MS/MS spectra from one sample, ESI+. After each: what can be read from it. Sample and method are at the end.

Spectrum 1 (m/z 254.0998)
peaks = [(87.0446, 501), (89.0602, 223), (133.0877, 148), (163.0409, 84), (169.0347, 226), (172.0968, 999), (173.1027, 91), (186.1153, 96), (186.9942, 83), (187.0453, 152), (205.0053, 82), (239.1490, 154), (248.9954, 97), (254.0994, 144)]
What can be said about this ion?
Ion C10H17NNaO5+, likely [M+Na]+ of C10H17NO5; structure open. It comes off at 62 s.
Peak assignments: 87.0446 = C4H7O2+ | 89.0602 = C4H9O2+ | 172.0968 = C8H14NO3+ (loss of C2H3NaO2) | 254.0994 = C10H17NNaO5+ precursor
Ranked candidates for C10H17NO5 [M+Na]+: 2-[acetyl(2-acetyloxyethyl)amino]ethyl acetate, CC(=O)OCCN(CCOC(C)=O)C(C)=O: 0.45 | none of these: 0.55

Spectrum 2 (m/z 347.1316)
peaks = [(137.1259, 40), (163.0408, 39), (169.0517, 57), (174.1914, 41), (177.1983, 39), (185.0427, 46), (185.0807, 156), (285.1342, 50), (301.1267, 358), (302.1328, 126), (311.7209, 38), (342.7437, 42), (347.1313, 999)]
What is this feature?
Ion C13H24NaO9+, likely [M+Na]+ of C13H24O9; structure open. It comes off at 63 s.
Peak assignments: 185.0427 = C6H10NaO5+ | 185.0807 = C9H13O4+ | 301.1267 = C12H22NaO7+ (loss of CH2O2) | 347.1313 = C13H24NaO9+ precursor

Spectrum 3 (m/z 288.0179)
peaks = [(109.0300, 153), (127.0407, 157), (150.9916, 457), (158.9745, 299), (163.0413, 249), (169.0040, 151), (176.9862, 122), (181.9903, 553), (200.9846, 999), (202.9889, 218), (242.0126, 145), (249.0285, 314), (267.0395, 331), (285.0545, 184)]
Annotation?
Precursor loses CH2O2 to 242.0126, C5H7NO3 to 158.9745. It comes off at 63 s.

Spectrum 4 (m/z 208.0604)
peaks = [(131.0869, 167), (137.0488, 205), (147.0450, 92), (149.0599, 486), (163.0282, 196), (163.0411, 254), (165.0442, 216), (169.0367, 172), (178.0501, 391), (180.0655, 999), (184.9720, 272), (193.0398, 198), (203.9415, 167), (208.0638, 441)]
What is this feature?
Tentative composition C10H10NO4+. It comes off at 65 s.
Peak assignments: 147.0450 = C9H7O2+ (loss of CH3NO2) | 149.0599 = C9H9O2+ (loss of CHNO2) | 169.0367 = C7H7NO4+• | 178.0501 = C9H8NO3+ (loss of CH2O) | 180.0655 = C9H10NO3+ (loss of CO)

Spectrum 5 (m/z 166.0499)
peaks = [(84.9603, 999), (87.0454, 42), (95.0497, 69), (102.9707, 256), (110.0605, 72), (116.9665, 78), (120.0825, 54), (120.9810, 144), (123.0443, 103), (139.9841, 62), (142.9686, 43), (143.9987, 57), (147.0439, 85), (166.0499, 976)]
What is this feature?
Reads as calcium adduct ion (CaC2H12N3O3+). It comes off at 65 s.

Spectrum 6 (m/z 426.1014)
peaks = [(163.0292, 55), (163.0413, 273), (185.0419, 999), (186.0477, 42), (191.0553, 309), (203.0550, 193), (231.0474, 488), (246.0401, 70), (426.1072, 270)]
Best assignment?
Ion C16H21NNaO11+, likely [M+Na]+ of C16H21NO11; structure open. Class: Organooxygen compounds. A better scan would help confirm this. It comes off at 65 s.
Peak assignments: 185.0419 = C6H10NaO5+ | 191.0553 = C7H11O6+ | 203.0550 = C8H11O6+ | 231.0474 = C7H12NaO7+
Ranked candidates for C16H21NO11 [M+Na]+: COc1ccc2c(c1OC)OC(OC1OC(CO)C(O)C(O)C1O)C(=O)N2O: 0.38 | COc1ccc2c(c1)OC(O)(C1(O)C(O)OC(CO)C(O)C1O)C(=O)N2OC: 0.04 | COc1cc2c(cc1OC)N(O)C(=O)C(OC1OC(CO)C(O)C(O)C1O)O2 (in silico): 0.03 | COc1c(CO)ccc2c1OC(OC1OC(CO)C(O)C(O)C1O)C(=O)N2O: 0.03 | none of these: 0.52

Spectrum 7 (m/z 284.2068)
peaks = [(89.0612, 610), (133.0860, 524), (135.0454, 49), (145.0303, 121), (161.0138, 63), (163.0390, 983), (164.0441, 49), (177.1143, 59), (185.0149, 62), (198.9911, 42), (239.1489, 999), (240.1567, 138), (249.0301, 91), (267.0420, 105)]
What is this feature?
Ion formula C12H30NO6+; adduct and structure open. A better scan would help confirm this. It comes off at 66 s.

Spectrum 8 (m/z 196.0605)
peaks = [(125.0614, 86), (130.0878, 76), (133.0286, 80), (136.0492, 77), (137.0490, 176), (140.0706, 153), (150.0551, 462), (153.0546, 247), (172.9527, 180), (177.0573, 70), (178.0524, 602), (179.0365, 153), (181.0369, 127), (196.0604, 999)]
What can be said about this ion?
Ion C9H10NO4+, likely [M+H]+ of C9H9NO4; structure open. It comes off at 68 s.

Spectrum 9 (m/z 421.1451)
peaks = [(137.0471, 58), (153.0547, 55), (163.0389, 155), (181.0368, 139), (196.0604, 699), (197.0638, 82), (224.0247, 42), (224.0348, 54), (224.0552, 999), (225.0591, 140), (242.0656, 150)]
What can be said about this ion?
Likely COc1ccc2c(c1OC)OC(OC1OC(CO)C(O)C(O)C1O)C(=O)N2O or a close isomer (C16H21NO11, [M+NH4]+). Class: Organooxygen compounds. It comes off at 68 s.
Peak assignments: 153.0547 = C8H9O3+ | 163.0389 = C9H7O3+ | 181.0368 = C8H7NO4+• | 196.0604 = C9H10NO4+ | 224.0552 = C10H10NO5+ | 242.0656 = C10H12NO6+
Ranked candidates for C16H21NO11 [M+NH4]+: COc1ccc2c(c1OC)OC(OC1OC(CO)C(O)C(O)C1O)C(=O)N2O: 0.72 | none of these: 0.28

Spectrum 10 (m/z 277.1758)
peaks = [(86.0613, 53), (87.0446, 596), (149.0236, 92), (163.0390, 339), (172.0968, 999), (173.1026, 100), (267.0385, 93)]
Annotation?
Tentative composition C12H25N2O5+. It comes off at 69 s.
Peak assignments: 87.0446 = C4H7O2+ | 149.0236 = C8H5O3+ | 172.0968 = C8H14NO3+

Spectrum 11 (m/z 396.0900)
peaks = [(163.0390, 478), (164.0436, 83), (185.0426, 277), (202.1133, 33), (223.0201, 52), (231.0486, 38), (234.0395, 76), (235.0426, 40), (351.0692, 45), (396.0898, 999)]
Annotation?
Tentative composition C15H19NNaO10+. It comes off at 70 s.
Peak assignments: 163.0390 = C9H7O3+ | 185.0426 = C6H10NaO5+ | 231.0486 = C7H12NaO7+ | 234.0395 = C11H8NO5+ | 235.0426 = C6H12NaO8+ | 351.0692 = C14H16NaO9+ (loss of CH3NO) | 396.0898 = C15H19NNaO10+ precursor
Ranked candidates for C15H19NO10 [M+Na]+: DIMBOA + O-Hex, COc1ccc2c(c1)OC(OC1OC(CO)C(O)C(O)C1O)C(=O)N2O: 0.08 | O=C(O)CNC(=O)c1ccc(O)c(OC2OC(CO)C(O)C(O)C2O)c1 (in silico): 0.03 | none of these: 0.89

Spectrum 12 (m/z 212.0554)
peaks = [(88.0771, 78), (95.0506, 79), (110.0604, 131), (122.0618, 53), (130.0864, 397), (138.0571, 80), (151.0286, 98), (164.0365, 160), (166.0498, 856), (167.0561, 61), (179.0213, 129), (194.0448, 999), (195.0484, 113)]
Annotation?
Likely DIMBOA, COc1ccc2c(c1)OC(O)C(=O)N2O (C9H9NO5, [M+H]+). Class: Benzoxazines. A better scan would help confirm this. It comes off at 70 s.
Peak assignments: 110.0604 = C6H8NO+ | 166.0498 = C8H8NO3+ (loss of CH2O2) | 179.0213 = C8H5NO4+• | 194.0448 = C9H8NO4+ (loss of H2O)
Ranked candidates for C9H9NO5 [M+H]+: DIMBOA, COc1ccc2c(c1)OC(O)C(=O)N2O: 0.74 | none of these: 0.26

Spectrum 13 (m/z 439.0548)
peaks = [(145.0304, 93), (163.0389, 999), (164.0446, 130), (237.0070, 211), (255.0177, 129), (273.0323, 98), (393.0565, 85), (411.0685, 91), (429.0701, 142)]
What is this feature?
Reads as calcium adduct ion (CaC17H19O11+). It comes off at 70 s.

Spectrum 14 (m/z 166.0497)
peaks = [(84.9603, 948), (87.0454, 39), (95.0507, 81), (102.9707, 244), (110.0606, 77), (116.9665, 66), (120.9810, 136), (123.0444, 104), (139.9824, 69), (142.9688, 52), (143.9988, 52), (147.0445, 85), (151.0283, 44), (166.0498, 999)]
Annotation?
Reads as calcium adduct ion (CaC2H12N3O3+). It comes off at 71 s.

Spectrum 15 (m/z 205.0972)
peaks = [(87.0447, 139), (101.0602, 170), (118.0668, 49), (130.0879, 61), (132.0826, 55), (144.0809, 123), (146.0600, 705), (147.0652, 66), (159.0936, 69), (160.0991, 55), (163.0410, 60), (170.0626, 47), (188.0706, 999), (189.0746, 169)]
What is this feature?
Likely Tryptophan, NC(Cc1c[nH]c2ccccc12)C(=O)O (C11H12N2O2, [M+H]+). Class: Indoles and derivatives. A better scan would help confirm this. It comes off at 72 s.
Peak assignments: 87.0447 = C4H7O2+ | 101.0602 = C5H9O2+ | 144.0809 = C10H10N+ (loss of CH3NO2) | 146.0600 = C9H8NO+ (loss of C2H5NO) | 188.0706 = C11H10NO2+ (loss of NH3)
Ranked candidates for C11H12N2O2 [M+H]+: Tryptophan, NC(Cc1c[nH]c2ccccc12)C(=O)O: 0.82 | none of these: 0.18

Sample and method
Source: Zea mays
Acquired on: Q-Exactive
Method: Q-Exactive LC-MS/MS
Health: infected
Dataset: 3D-Maize I
Keywords: Maize, Metabolomics, LC-MS/MS
